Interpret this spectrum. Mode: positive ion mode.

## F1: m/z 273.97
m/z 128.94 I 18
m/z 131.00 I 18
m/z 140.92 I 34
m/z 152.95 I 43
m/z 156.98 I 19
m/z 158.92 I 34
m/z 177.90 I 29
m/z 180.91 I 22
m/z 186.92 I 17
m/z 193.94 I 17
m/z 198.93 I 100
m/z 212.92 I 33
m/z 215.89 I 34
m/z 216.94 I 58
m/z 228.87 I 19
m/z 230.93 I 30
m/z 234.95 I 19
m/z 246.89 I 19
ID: Likely inorganic or metal-containing ion. RT 1.3 min.

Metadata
The study covers: Acropora yongei, Pocillopora damicornis, Bryopsis, Halimeda
MS platform: maXis
Run details: method: maXis instrument
Study: coral-algae laboratory interaction experiments
Keywords: coral, algae
